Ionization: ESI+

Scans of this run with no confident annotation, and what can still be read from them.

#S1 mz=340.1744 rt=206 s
above 50% of base peak	126.0916 [C7H12NO+]
15-50%	55.0547 [C4H7+]; 83.0856 [C6H11+]
below 15%	81.0702 [C6H9+]; 95.0855 [C7H11+]; 99.0441 [C5H7O2+]; 105.0702 [C8H9+]; 107.0857 [C8H11+]; 109.0649 [C7H9O+]; 123.0809 [C8H11O+]; 125.0965 [C8H13O+]; 127.0952; 135.0809 [C9H11O+]; 137.0600 [C8H9O2+]; 149.0966 [C10H13O+]; 163.1122 [C11H15O+]; 165.0551 [C9H9O3+]; 197.0812 [C10H13O4+]
Identity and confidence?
Tentative composition C15H27NNaO6+. This ion alone may not settle the call. (p = 0.53)

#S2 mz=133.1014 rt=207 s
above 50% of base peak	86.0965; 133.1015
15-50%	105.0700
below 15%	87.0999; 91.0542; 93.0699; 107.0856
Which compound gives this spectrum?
Neutral losses: C2H4 to 105.0700, C3H6 to 91.0542. Fragments with one fitting formula: 107.0856 C8H11+, 105.0700 C8H9+, 93.0699 C7H9+, 91.0542 C7H7+. No confident formula. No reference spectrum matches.

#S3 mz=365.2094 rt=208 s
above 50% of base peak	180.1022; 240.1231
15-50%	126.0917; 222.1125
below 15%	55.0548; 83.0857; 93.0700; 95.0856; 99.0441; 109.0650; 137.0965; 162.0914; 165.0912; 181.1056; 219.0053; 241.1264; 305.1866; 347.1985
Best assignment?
Fragments with one fitting formula: 137.0965 C9H13O+, 126.0917 C7H12NO+, 109.0650 C7H9O+, 99.0441 C5H7O2+, 95.0856 C7H11+, 93.0700 C7H9+, 83.0857 C6H11+, 55.0548 C4H7+. No confident formula. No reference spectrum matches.

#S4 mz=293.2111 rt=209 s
above 50% of base peak	95.0856 [C7H11+]; 101.0599 [C5H9O2+]; 107.0857 [C8H11+]; 123.0807 [C8H11O+]; 125.0963 [C8H13O+]; 127.1120 [C8H15O+]; 133.1015 [C10H13+]; 168.1021; 193.1592 [C13H21O+]
15-50%	71.0494 [C4H7O+]; 93.0700 [C7H9+]; 105.0700 [C8H9+]; 119.0857 [C9H11+]; 147.1171 [C11H15+]; 155.1068 [C9H15O2+]; 175.1484 [C13H19+]; 275.2008 [C18H27O2+ loss of H2O]; 293.2114 [C18H29O3+ precursor]
Annotation?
C18H29O3+; most likely C18H28O3 as [M+H]+. No structure assigned. (p = 0.73)

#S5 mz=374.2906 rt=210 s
above 50% of base peak	232.0969
15-50%	83.0857 [C6H11+]; 107.0858 [C8H11+]; 126.0917; 193.1592 [C13H21O+]; 204.1024; 211.1696 [C13H23O2+]; 250.1075; 293.2115 [C18H29O3+ loss of C2H11NO2]; 311.2218 [C18H31O4+ loss of C2H9NO]
below 15%	55.0547 [C4H7+]; 99.0441 [C5H7O2+]; 125.0963 [C8H13O+]; 127.1122 [C8H15O+]; 144.0812; 155.1068 [C9H15O2+]; 186.0919; 275.2006 [C18H27O2+ loss of C2H13NO3]
What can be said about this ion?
Tentative composition C20H40NO5+. (p = 0.54)

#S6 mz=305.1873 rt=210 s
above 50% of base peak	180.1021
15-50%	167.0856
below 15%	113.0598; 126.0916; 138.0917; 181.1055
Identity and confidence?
Fragments with one fitting formula: 126.0916 C7H12NO+, 113.0598 C6H9O2+. No confident formula. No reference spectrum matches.

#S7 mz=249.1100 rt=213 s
above 50% of base peak	249.1098 [C12H18NaO4+ precursor]
below 15%	81.0701 [C6H9+]; 83.0857 [C6H11+]; 85.0648 [C5H9O+]; 93.0699 [C7H9+]; 95.0492 [C6H7O+]; 95.0856 [C7H11+]; 99.0440 [C5H7O2+]; 105.0701 [C8H9+]; 107.0856 [C8H11+]; 111.0808 [C7H11O+]; 121.0650 [C8H9O+]; 121.1012 [C9H13+]; 123.0807 [C8H11O+]; 133.1015 [C10H13+]; 145.1015 [C11H13+]; 149.0963 [C10H13O+]; 169.1227 [C10H17O2+ loss of C2HNaO2]
What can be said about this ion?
C12H18NaO4+; most likely C12H18O4 as [M+Na]+. No structure assigned. This scan alone may not settle the call. (p = 0.75)

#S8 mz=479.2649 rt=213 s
above 50% of base peak	180.1022
15-50%	71.0494 [C4H7O+]; 99.0441 [C5H7O2+]; 247.1696 [C16H23O2+]
below 15%	95.0856 [C7H11+]; 107.0493 [C7H7O+]; 107.0857 [C8H11+]; 121.1014 [C9H13+]; 123.0807 [C8H11O+]; 125.0964 [C8H13O+]; 133.1014 [C10H13+]; 147.0807 [C10H11O+]; 147.1171 [C11H15+]; 181.1058; 189.1275 [C13H17O+]; 229.1589 [C16H21O+]; 425.2316 [C26H33O5+ loss of 3 H2O]; 479.2617 [C26H39O8+ precursor]
What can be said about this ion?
Tentative composition C26H39O8+. This ion alone may not settle the call. (p = 0.79)

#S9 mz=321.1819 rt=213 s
above 50% of base peak	150.0551 [C8H8NO2+]; 289.1547 [C16H21N2O3+ loss of CH4O]
15-50%	97.0649 [C6H9O+]; 122.0602 [C7H8NO+]; 138.0917 [C8H12NO+]; 140.1073 [C8H14NO+]; 164.0705 [C9H10NO2+]; 272.1281 [C16H18NO3+ loss of CH7NO]; 290.1583; 304.1545 [C17H22NO4+ loss of NH3]
below 15%	95.0856 [C7H11+]; 108.0445 [C6H6NO+]; 152.0708 [C8H10NO2+]; 168.1021 [C9H14NO2+]; 230.1175 [C14H16NO2+ loss of C3H9NO2]; 244.1330 [C15H18NO2+ loss of C2H7NO2]; 273.1313; 321.1815 [C17H25N2O4+ precursor]
Identity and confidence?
C17H25N2O4+; most likely C17H24N2O4 as [M+H]+. No structure assigned. (p = 0.84)

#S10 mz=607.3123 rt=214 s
above 50% of base peak	180.1022 [C10H14NO2+]; 317.1497 [C17H21N2O4+]
15-50%	303.1704 [C17H23N2O3+]
below 15%	124.0760 [C7H10NO+]; 181.1054; 301.1548 [C17H21N2O3+]; 315.1339 [C17H19N2O4+]; 318.1530; 330.0974 [C17H16NO6+]
Which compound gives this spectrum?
C33H43N4O7+; most likely C33H42N4O7 as [M+H]+. No structure assigned. (p = 0.85)

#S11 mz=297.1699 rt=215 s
above 50% of base peak	107.0493 [C7H7O+]; 133.0651 [C9H9O+]
15-50%	59.0496 [C3H7O+]; 95.0856 [C7H11+]; 107.0857 [C8H11+]; 109.0650 [C7H9O+]; 123.0807 [C8H11O+]; 263.1642
below 15%	71.0495 [C4H7O+]; 81.0701 [C6H9+]; 99.0442 [C5H7O2+]; 105.0701 [C8H9+]; 109.1014 [C8H13+]; 121.1015 [C9H13+]; 147.1173 [C11H15+]; 153.0914 [C9H13O2+]; 167.0105; 177.0914 [C11H13O2+]
What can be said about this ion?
C16H25O5+; most likely C16H24O5 as [M+H]+. No structure assigned. (p = 0.74).
Ranked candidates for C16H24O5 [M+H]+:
  Talaperoxide A, CC(=O)OC1CCC23CC1OOC2(C)C(=O)CCC3(C)C, p=16%
  CCCC(=O)CCC(=O)OC1(C)CCC2CC1(C)OC2=O, p=4%
  none of these, p=80%

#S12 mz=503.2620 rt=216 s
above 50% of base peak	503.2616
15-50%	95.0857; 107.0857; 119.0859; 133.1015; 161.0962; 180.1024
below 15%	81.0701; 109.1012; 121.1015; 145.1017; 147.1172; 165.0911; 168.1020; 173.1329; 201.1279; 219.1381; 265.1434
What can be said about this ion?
Fragments with one fitting formula: 173.1329 C13H17+, 147.1172 C11H15+, 145.1017 C11H13+, 133.1015 C10H13+, 121.1015 C9H13+, 119.0859 C9H11+, 109.1012 C8H13+, 107.0857 C8H11+, 95.0857 C7H11+, 81.0701 C6H9+. Formula candidates: C23H39N2O10+ 0.10. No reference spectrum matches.

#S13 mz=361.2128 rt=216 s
above 50% of base peak	180.1022 [C10H14NO2+]; 236.1283 [C13H18NO3+]
15-50%	126.0916 [C7H12NO+]; 134.0968 [C9H12N+]; 176.1073 [C11H14NO+]
below 15%	55.0548 [C4H7+]; 83.0857 [C6H11+]; 99.0442 [C5H7O2+]; 107.0857 [C8H11+]; 178.1230 [C11H16NO+]; 194.1182 [C11H16NO2+]; 206.1181 [C12H16NO2+]; 218.1177 [C13H16NO2+]; 220.0970 [C12H14NO3+]; 220.1332 [C13H18NO2+]; 237.1316; 238.1440 [C13H20NO3+]; 345.2173
Identity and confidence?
Tentative composition C20H29N2O4+. This scan alone may not settle the call. (p = 0.72)

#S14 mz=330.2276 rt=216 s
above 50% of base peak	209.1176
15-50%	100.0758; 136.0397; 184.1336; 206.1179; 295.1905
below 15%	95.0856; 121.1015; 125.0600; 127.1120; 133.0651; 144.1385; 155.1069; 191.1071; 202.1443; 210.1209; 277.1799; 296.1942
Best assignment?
C17H32NO5+; most likely C17H28O5 as [M+NH4]+. No structure assigned. Much of the strong signal is not assigned to this ion.

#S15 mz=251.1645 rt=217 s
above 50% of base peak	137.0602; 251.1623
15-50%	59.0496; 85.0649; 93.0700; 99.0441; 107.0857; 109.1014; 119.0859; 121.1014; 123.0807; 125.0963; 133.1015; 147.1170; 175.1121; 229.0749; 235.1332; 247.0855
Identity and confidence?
Fragments with one fitting formula: 147.1170 C11H15+, 137.0602 C8H9O2+, 133.1015 C10H13+, 125.0963 C8H13O+, 123.0807 C8H11O+, 121.1014 C9H13+, 119.0859 C9H11+, 109.1014 C8H13+, 107.0857 C8H11+, 99.0441 C5H7O2+, 93.0700 C7H9+, 85.0649 C5H9O+, 59.0496 C3H7O+. No confident formula. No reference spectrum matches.

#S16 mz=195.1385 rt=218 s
above 50% of base peak	121.1014 [C9H13+ loss of C3H6O2]; 137.0965 [C9H13O+ loss of C3H6O]
15-50%	85.0649 [C5H9O+]; 93.0700 [C7H9+]; 107.0857 [C8H11+ loss of C4H8O2]; 109.1014 [C8H13+ loss of C4H6O2]; 119.0858 [C9H11+ loss of C3H8O2]; 135.1172 [C10H15+ loss of C2H4O2]; 149.1328 [C11H17+ loss of CH2O2]; 163.0391; 177.1277 [C12H17O+ loss of H2O]; 177.1388; 195.1389 [C12H19O2+ precursor]
below 15%	81.0701 [C6H9+]; 95.0857 [C7H11+]; 111.0806 [C7H11O+ loss of C5H8O]; 123.0807 [C8H11O+ loss of C4H8O]; 159.1170 [C12H15+ loss of 2 H2O]
What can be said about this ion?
C12H19O2+; most likely C12H18O2 as [M+H]+. No structure assigned. (p = 0.77)

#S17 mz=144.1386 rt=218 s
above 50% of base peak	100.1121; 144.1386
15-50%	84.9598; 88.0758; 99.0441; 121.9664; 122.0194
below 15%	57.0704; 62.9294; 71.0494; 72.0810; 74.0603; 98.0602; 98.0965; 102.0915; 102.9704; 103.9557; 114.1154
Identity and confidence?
C8H18NO+; most likely C8H17NO as [M+H]+. No structure assigned.

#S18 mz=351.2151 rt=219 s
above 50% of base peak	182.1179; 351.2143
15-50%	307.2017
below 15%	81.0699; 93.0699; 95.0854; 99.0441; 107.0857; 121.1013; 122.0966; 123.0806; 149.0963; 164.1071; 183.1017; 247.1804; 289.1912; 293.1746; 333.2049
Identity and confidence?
Fragments with one fitting formula: 164.1071 C10H14NO+, 149.0963 C10H13O+, 123.0806 C8H11O+, 122.0966 C8H12N+, 121.1013 C9H13+, 107.0857 C8H11+, 99.0441 C5H7O2+, 95.0854 C7H11+, 93.0699 C7H9+, 81.0699 C6H9+. No confident formula. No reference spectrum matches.

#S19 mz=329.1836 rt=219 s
above 50% of base peak	329.1836 [C17H26N2NaO3+ precursor]
15-50%	158.1540 [C9H20NO+]; 209.1175 [C12H17O3+]
below 15%	71.0494 [C4H7O+]; 81.0701 [C6H9+]; 95.0856 [C7H11+]; 100.0757 [C5H10NO+]; 107.0856 [C8H11+]; 127.1120 [C8H15O+]; 133.0651 [C9H9O+]; 136.0397 [C7H6NO2+]; 148.0736 [C7H11NNaO+]; 154.0500 [C7H8NO3+]; 163.1117 [C11H15O+]; 184.1336 [C10H18NO2+]; 191.1070 [C12H15O2+]; 206.1179 [C12H16NO2+]; 295.1906
Annotation?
Tentative composition C17H26N2NaO3+. This scan alone may not settle the call. (p = 0.71)

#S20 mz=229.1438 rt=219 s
above 50% of base peak	147.1171 [C11H15+ loss of CH6O4]; 195.1384; 229.1435 [C12H21O4+ precursor]
15-50%	81.0700 [C6H9+]; 119.0858 [C9H11+]; 121.1014 [C9H13+]; 137.0964 [C9H13O+ loss of C3H8O3]; 149.1326 [C11H17+ loss of CH4O4]; 165.1275 [C11H17O+ loss of CH2O2 + H2O]; 177.1276; 213.1487
below 15%	105.0700 [C8H9+]; 107.0856 [C8H11+]; 109.1013 [C8H13+]; 123.1170 [C9H15+]; 149.0599 [C9H9O2+ loss of C3H12O2]; 175.1120 [C12H15O+ loss of 3 H2O]; 211.1329 [C12H19O3+ loss of H2O]
What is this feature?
The ion is C12H21O4+. (p = 1.00)

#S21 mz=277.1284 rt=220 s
above 50% of base peak	157.0496 [C7H9O4+]
15-50%	133.0499 [C5H9O4+]
below 15%	81.0700 [C6H9+]; 93.0700 [C7H9+]; 95.0856 [C7H11+]; 97.0649 [C6H9O+]; 99.0441 [C5H7O2+]; 105.0184 [C3H5O4+]; 107.0856 [C8H11+]; 115.0392 [C5H7O3+]; 121.1015 [C9H13+]; 129.0185 [C5H5O4+]; 149.1327; 158.0529
Identity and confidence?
[M+H]+ of C12H20O7; probably Triethyl citrate, CCOC(=O)CC(O)(CC(=O)OCC)C(=O)OCC or a near isomer. (p = 0.73).
Ranked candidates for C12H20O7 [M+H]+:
  Triethyl citrate, CCOC(=O)CC(O)(CC(=O)OCC)C(=O)OCC, p=36%
  none of these, p=64%

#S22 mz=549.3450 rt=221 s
above 50% of base peak	300.1831 [C18H24N2O2+•]
15-50%	299.1755 [C18H23N2O2+]; 301.1882; 549.3448 [C32H45N4O4+ precursor]
below 15%	424.2596 [C25H34N3O3+]; 425.2663 [C25H35N3O3+•]; 426.2734
Annotation?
C32H45N4O4+; most likely C32H44N4O4 as [M+H]+. No structure assigned. This scan alone may not settle the call. (p = 0.87)

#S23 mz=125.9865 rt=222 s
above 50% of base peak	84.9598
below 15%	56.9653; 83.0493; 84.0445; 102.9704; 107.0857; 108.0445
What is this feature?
Probably not a sample metabolite as such: calcium adduct ion, CaC3H4NO2+. (p = 0.65)

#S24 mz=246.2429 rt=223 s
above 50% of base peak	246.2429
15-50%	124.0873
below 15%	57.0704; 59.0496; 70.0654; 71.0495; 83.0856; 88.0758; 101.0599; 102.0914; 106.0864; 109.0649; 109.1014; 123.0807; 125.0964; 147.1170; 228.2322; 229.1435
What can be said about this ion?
Tentative composition C14H32NO2+. This scan alone may not settle the call.

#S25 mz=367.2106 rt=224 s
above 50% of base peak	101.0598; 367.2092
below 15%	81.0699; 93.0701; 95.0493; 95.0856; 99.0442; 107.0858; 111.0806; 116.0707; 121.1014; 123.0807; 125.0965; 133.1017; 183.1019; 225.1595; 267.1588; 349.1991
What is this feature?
Formula candidates: C20H31O6+ 0.64. Under C20H31O6+: fragment formulas: 267.1588 C15H23O4+, 183.1019 C10H15O3+, 133.1017 C10H13+, 125.0965 C8H13O+, 123.0807 C8H11O+, 121.1014 C9H13+, 111.0806 C7H11O+, 107.0858 C8H11+, 101.0598 C5H9O2+, 99.0442 C5H7O2+, 95.0856 C7H11+, 95.0493 C6H7O+, 93.0701 C7H9+, 81.0699 C6H9+. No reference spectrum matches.
